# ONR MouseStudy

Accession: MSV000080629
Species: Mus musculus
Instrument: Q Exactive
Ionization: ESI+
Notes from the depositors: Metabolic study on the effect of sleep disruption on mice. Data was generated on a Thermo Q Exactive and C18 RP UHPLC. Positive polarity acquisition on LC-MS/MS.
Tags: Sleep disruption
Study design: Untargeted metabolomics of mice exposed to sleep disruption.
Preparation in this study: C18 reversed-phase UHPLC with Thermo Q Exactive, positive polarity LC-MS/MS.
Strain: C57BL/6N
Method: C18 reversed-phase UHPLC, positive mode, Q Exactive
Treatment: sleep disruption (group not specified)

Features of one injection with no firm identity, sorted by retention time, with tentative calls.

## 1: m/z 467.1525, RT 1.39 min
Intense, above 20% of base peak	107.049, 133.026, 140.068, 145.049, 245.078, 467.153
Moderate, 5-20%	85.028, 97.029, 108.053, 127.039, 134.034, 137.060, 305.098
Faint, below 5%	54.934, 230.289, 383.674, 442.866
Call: Small ions: 97.029 C5H5O2+, 85.028 C4H5O2+. Formula: undetermined. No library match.

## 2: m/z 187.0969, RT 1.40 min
Intense, above 20% of base peak	81.070 [C6H9+ (C3H6O4 lost)], 95.086 [C7H11+ (C2H4O4 lost)], 123.080 [C8H11O+ (CH2O2 + H2O lost)], 127.039 [C6H7O3+ (C3H8O lost)], 151.075 [C9H11O2+ (2 H2O lost)], 155.034, 163.940
Moderate, 5-20%	55.935, 79.055 [C6H7+ (C3H8O4 lost)], 83.049 [C5H7O+ (C4H8O3 lost)], 84.045, 85.029 [C4H5O2+ (C5H10O2 lost)], 88.022, 90.948, 105.070 [C8H9+ (CH6O4 lost)], 105.935, 109.065 [C7H9O+ (C2H6O3 lost)], 123.946, 124.084, 126.055, 127.075 [C7H11O2+ (C2H4O2 lost)], 128.951, 141.054 [C7H9O3+ (C2H6O lost)], 141.091 [C8H13O2+ (CH2O2 lost)], 159.081, 169.086 [C9H13O3+ (H2O lost)], 181.951, 187.095 [C9H15O4+ precursor]
Call: Likely formula C9H14O4 ([M+H]+, ion C9H15O4+).

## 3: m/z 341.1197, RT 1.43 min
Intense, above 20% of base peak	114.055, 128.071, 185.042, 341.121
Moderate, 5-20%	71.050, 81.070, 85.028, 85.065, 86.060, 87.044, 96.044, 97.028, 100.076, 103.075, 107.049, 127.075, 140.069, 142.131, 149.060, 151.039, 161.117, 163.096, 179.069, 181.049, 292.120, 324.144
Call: Small ions: 128.071 C6H10NO2+, 127.075 C7H11O2+, 114.055 C5H8NO2+, 100.076 C5H10NO+, 87.044 C4H7O2+, 86.060 C4H8NO+, 85.028 C4H5O2+, 81.070 C6H9+, 71.050 C4H7O+. Formula: undetermined. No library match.

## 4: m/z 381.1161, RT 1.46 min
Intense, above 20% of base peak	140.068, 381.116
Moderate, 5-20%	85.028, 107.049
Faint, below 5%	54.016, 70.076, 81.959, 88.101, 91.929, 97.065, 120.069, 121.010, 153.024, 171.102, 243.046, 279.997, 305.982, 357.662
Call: Small ions: 97.065 C6H9O+, 85.028 C4H5O2+. Formula: undetermined. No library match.

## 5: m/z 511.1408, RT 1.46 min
Intense, above 20% of base peak	140.068, 193.085 [C11H13O3+], 199.060 [C9H11O5+], 347.094 [C12H20NaO10+ (C9H8O3 lost)], 511.141 [C21H28NaO13+ precursor]
Moderate, 5-20%	67.059, 69.034 [C4H5O+], 73.029 [C3H5O2+], 77.906, 85.029 [C4H5O2+], 124.992, 140.045, 151.039 [C8H7O3+], 155.070 [C8H11O3+], 161.060 [C10H9O2+], 301.865, 348.099
Faint, below 5%	66.087
Call: Tentative composition C21H28NaO13+.

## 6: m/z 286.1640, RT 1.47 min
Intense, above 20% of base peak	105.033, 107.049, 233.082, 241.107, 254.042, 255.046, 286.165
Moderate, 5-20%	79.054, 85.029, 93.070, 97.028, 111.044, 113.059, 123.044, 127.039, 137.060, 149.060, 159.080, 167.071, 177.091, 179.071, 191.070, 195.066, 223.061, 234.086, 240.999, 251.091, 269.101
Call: Losses from the precursor: C2H7N to 241.107. Small ions: 111.044 C6H7O2+, 107.049 C7H7O+, 93.070 C7H9+, 85.029 C4H5O2+, 79.054 C6H7+. Formula: undetermined. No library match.

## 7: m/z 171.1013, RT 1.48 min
Intense, above 20% of base peak	55.055 [C4H7+ (C5H8O3 lost)], 56.965, 67.055 [C5H7+ (C4H8O3 lost)], 72.045, 79.054 [C6H7+ (C3H8O3 lost)], 81.070 [C6H9+ (C3H6O3 lost)], 83.049 [C5H7O+ (C4H8O2 lost)], 83.086 [C6H11+ (C3H4O3 lost)], 89.071, 93.070 [C7H9+ (C2H6O3 lost)], 95.049 [C6H7O+ (C3H8O2 lost)], 97.029 [C5H5O2+ (C4H10O lost)], 100.112, 107.049 [C7H7O+ (C2H8O2 lost)], 107.086 [C8H11+ (CH2O2 + H2O lost)], 109.029 [C6H5O2+ (C3H10O lost)], 110.032, 111.044 [C6H7O2+ (C3H8O lost)], 111.081 [C7H11O+ (C2H4O2 lost)], 124.084, 125.096 [C8H13O+ (CH2O2 lost)], 130.966, 135.080 [C9H11O+ (2 H2O lost)], 139.039, 142.058, 148.977, 153.091 [C9H13O2+ (H2O lost)], 155.034
Call: Ion formula C9H15O3+; adduct and structure open.

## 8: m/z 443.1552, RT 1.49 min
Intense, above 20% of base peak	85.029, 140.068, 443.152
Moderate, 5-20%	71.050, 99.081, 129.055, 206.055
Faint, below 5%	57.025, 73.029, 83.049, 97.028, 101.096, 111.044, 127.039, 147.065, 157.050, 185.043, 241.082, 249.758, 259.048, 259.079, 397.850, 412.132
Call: Small ions: 85.029 C4H5O2+, 73.029 C3H5O2+, 71.050 C4H7O+. Formula: undetermined. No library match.

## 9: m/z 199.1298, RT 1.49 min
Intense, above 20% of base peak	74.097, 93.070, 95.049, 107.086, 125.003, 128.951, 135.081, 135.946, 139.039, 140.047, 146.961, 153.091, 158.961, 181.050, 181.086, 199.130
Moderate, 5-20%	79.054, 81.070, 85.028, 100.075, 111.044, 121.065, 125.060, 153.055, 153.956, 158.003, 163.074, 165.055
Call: Formula: undetermined. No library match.

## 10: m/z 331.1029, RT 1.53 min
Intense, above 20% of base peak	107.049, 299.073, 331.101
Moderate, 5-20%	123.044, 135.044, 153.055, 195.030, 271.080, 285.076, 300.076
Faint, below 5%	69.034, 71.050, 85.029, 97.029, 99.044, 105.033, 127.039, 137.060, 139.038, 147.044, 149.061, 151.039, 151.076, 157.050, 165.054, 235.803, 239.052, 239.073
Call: Small ions: 153.055 C8H9O3+, 123.044 C7H7O2+. Formula: undetermined. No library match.

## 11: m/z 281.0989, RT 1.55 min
Intense, above 20% of base peak	281.099 [C12H18NaO6+ precursor]
Moderate, 5-20%	85.029 [C4H5O2+ (C8H13NaO4 lost)], 107.049 [C7H7O+ (C5H11NaO5 lost)], 191.070 [C11H11O3+ (CH7NaO3 lost)], 263.089 [C12H16NaO5+ (H2O lost)]
Faint, below 5%	55.019 [C3H3O+], 69.034 [C4H5O+], 71.049 [C4H7O+], 83.086 [C6H11+ (C6H7NaO6 lost)], 87.044 [C4H7O2+ (C8H11NaO4 lost)], 97.028 [C5H5O2+ (C7H13NaO4 lost)], 102.055, 131.050 [C9H7O+ (C3H11NaO5 lost)], 137.059 [C8H9O2+ (C4H9NaO4 lost)], 144.065, 147.044 [C9H7O2+ (C3H11NaO4 lost)], 149.061 [C9H9O2+ (C3H9NaO4 lost)], 151.039 [C8H7O3+ (C4H11NaO3 lost)], 169.050 [C8H9O4+ (C4H9NaO2 lost)], 177.054 [C10H9O3+ (C2H9NaO3 lost)], 181.086 [C10H13O3+ (C2H5NaO3 lost)], 190.050, 235.061, 235.140, 259.025, 263.055, 264.087, 264.122
Call: Tentative composition C12H18NaO6+.

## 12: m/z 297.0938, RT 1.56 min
Intense, above 20% of base peak	297.094 [C12H18NaO7+ precursor]
Moderate, 5-20%	105.033 [C7H5O+ (C5H13NaO6 lost)], 127.039 [C6H7O3+ (C6H11NaO4 lost)], 136.062, 137.059 [C8H9O2+ (C4H9NaO5 lost)], 147.044 [C9H7O2+ (C3H11NaO5 lost)], 151.037 [C6H8NaO3+ (C6H10O4 lost)], 257.010, 279.084 [C12H16NaO6+ (H2O lost)]
Faint, below 5%	81.033 [C5H5O+], 81.070 [C6H9+], 85.028 [C4H5O2+], 87.044 [C4H7O2+], 98.060, 98.975, 99.044 [C5H7O2+ (C7H11NaO5 lost)], 107.049 [C7H7O+ (C5H11NaO6 lost)], 121.029 [C7H5O2+ (C5H13NaO5 lost)], 149.059 [C9H9O2+ (C3H9NaO5 lost)], 150.818, 153.055 [C8H9O3+ (C4H9NaO4 lost)], 161.060 [C10H9O2+ (C2H9NaO5 lost)], 175.153, 191.070 [C11H11O3+ (CH7NaO4 lost)], 232.927, 250.937, 257.071, 278.100
Call: Tentative composition C12H18NaO7+.

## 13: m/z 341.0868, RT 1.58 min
Intense, above 20% of base peak	117.091, 179.034 [C9H7O4+ (C6H10O5 lost)]
Moderate, 5-20%	127.075 [C7H11O2+], 163.096, 180.037
Faint, below 5%	85.028, 99.080 [C6H11O+]
Call: Likely Esculin, O=c1ccc2cc(OC3OC(CO)C(O)C(O)C3O)c(O)cc2o1 or a close isomer (C15H16O9, [M+H]+).
Ranked candidates for C15H16O9 [M+H]+: Esculin, O=c1ccc2cc(OC3OC(CO)C(O)C(O)C3O)c(O)cc2o1 (0.72); Daphnin, O=c1ccc2ccc(OC3OC(CO)C(O)C(O)C3O)c(O)c2o1 (0.03); something else (0.25)

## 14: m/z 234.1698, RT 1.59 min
Intense, above 20% of base peak	123.080 [C8H11O+ (C3H13NO3 lost)], 151.075, 158.118 [C8H16NO2+ (C3H8O2 lost)], 169.086, 197.081, 198.149 [C11H20NO2+ (2 H2O lost)], 216.159 [C11H22NO3+ (H2O lost)]
Moderate, 5-20%	85.029 [C4H5O2+ (C7H19NO2 lost)], 95.085 [C7H11+ (C4H13NO4 lost)], 105.070 [C8H9+ (C3H15NO4 lost)], 107.049 [C7H7O+ (C4H17NO3 lost)], 114.055 [C5H8NO2+ (C6H16O2 lost)], 133.065, 134.096 [C9H12N+ (C2H12O4 lost)], 140.107 [C8H14NO+ (C3H10O3 lost)], 152.079, 152.143 [C10H18N+ (CH6O4 lost)], 154.123 [C9H16NO+ (C2H8O3 lost)], 159.121, 166.122 [C10H16NO+ (CH8O3 lost)], 170.089, 170.154 [C10H20NO+ (CH2O2 + H2O lost)], 172.133 [C9H18NO2+ (C2H6O2 lost)], 178.086, 180.139 [C11H18NO+ (3 H2O lost)], 189.055, 217.163, 234.170 [C11H24NO4+ precursor]
Call: Likely formula C11H23NO4 ([M+H]+, ion C11H24NO4+).
Ranked candidates for C11H23NO4 [M+H]+: Sinbaglustat, CCCCCN1CC(O)C(O)C(O)C1CO (0.10); something else (0.90)

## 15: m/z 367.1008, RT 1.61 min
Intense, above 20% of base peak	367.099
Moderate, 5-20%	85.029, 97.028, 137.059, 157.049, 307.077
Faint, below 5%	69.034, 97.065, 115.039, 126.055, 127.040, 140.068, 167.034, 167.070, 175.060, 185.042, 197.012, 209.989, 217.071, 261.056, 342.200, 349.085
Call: Small ions: 127.040 C6H7O3+, 115.039 C5H7O3+, 85.029 C4H5O2+. Formula: undetermined. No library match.

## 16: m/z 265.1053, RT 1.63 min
Intense, above 20% of base peak	265.104 [C12H18NaO5+ precursor]
Moderate, 5-20%	71.049 [C4H7O+ (C8H11NaO4 lost)], 81.070 [C6H9+ (C6H9NaO5 lost)], 85.028 [C4H5O2+ (C8H13NaO3 lost)], 107.049 [C7H7O+ (C5H11NaO4 lost)], 122.071, 147.044 [C9H7O2+ (C3H11NaO3 lost)], 149.097 [C10H13O+ (C2H5NaO4 lost)], 151.075 [C9H11O2+ (C3H7NaO3 lost)], 163.039 [C9H7O3+ (C3H11NaO2 lost)], 172.133, 177.054 [C10H9O3+ (C2H9NaO2 lost)], 197.029, 201.043
Faint, below 5%	69.070 [C5H9+ (C7H9NaO5 lost)], 98.975, 105.070 [C8H9+ (C4H9NaO5 lost)], 116.966, 123.080 [C8H11O+ (C4H7NaO4 lost)], 137.060 [C8H9O2+ (C4H9NaO3 lost)], 147.080 [C10H11O+ (C2H7NaO4 lost)], 177.090 [C11H13O2+ (CH5NaO3 lost)], 203.022, 205.049, 205.085 [C12H13O3+ (H5NaO2 lost)], 245.034, 247.058, 248.128
Call: Tentative composition C12H18NaO5+. Another ion of the same compound would help confirm this.

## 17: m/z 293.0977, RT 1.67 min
Intense, above 20% of base peak	147.044 [C9H7O2+ (C4H11NaO4 lost)], 243.018, 293.098 [C13H18NaO6+ precursor]
Moderate, 5-20%	81.070 [C6H9+], 84.960, 85.028 [C4H5O2+], 93.070 [C7H9+], 95.085 [C7H11+ (C6H7NaO6 lost)], 97.029 [C5H5O2+ (C8H13NaO4 lost)], 107.049 [C7H7O+ (C6H11NaO5 lost)], 137.059 [C8H9O2+ (C5H9NaO4 lost)], 139.075 [C8H11O2+ (C5H7NaO4 lost)], 143.094, 145.049 [C6H9O4+ (C7H9NaO2 lost)], 148.047, 151.039 [C8H7O3+ (C5H11NaO3 lost)], 167.070 [C9H11O3+ (C4H7NaO3 lost)], 190.050, 193.138, 241.107 [C12H17O5+ (CHNaO lost)], 259.118, 260.091, 261.028
Faint, below 5%	71.049 [C4H7O+], 79.055 [C6H7+], 81.034 [C5H5O+], 91.054 [C7H7+], 213.112 [C11H17O4+ (C2HNaO2 lost)]
Call: Tentative composition C13H18NaO6+. A better scan would help confirm this.

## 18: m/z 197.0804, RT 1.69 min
Intense, above 20% of base peak	73.029 [C3H5O2+ (C7H8O2 lost)], 91.054 [C7H7+ (C3H6O4 lost)], 95.049 [C6H7O+ (C4H6O3 lost)], 109.065 [C7H9O+ (C3H4O3 lost)], 121.065 [C8H9O+ (C2H4O3 lost)], 125.060 [C7H9O2+ (C3H4O2 lost)], 137.060 [C8H9O2+ (C2H4O2 lost)], 151.039 [C8H7O3+ (C2H6O lost)], 151.075 [C9H11O2+ (CH2O2 lost)], 165.055 [C9H9O3+ (CH4O lost)], 179.034, 179.070 [C10H11O3+ (H2O lost)], 197.081 [C10H13O4+ precursor]
Moderate, 5-20%	55.018 [C3H3O+ (C7H10O3 lost)], 56.965, 67.055 [C5H7+ (C5H6O4 lost)], 81.070 [C6H9+ (C4H4O4 lost)], 85.029 [C4H5O2+ (C6H8O2 lost)], 93.070 [C7H9+ (C3H4O4 lost)], 105.070 [C8H9+ (C2H4O4 lost)], 123.044 [C7H7O2+ (C3H6O2 lost)], 124.076, 133.029 [C8H5O2+ (C2H8O2 lost)], 133.101, 152.042, 154.123, 161.096, 179.105
Call: Likely formula C10H12O4 ([M+H]+, ion C10H13O4+).

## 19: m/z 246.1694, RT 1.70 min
Intense, above 20% of base peak	85.029 [C4H5O2+ (C8H19NO2 lost)], 91.054 [C7H7+ (C5H17NO4 lost)], 95.049 [C6H7O+ (C6H17NO3 lost)], 99.044 [C5H7O2+ (C7H17NO2 lost)], 105.070 [C8H9+ (C4H15NO4 lost)], 111.044 [C6H7O2+ (C6H17NO2 lost)], 119.086 [C9H11+ (C3H13NO4 lost)], 124.087, 147.080 [C10H11O+ (C2H13NO3 lost)], 151.075 [C9H11O2+ (C3H13NO2 lost)], 153.091 [C9H13O2+ (C3H11NO2 lost)], 161.060, 165.091 [C10H13O2+ (C2H11NO2 lost)], 169.086 [C9H13O3+ (C3H11NO lost)], 175.075, 184.133 [C10H18NO2+ (C2H6O2 lost)], 193.086, 210.148 [C12H20NO2+ (2 H2O lost)], 211.097, 211.133 [C12H19O3+ (H2O + NH3 lost)], 215.057, 228.160 [C12H22NO3+ (H2O lost)], 229.107
Moderate, 5-20%	79.054 [C6H7+ (C6H17NO4 lost)], 81.070 [C6H9+ (C6H15NO4 lost)], 97.029 [C5H5O2+ (C7H19NO2 lost)], 135.081 [C9H11O+ (C3H13NO3 lost)], 149.060
Call: Tentative composition C12H24NO4+.
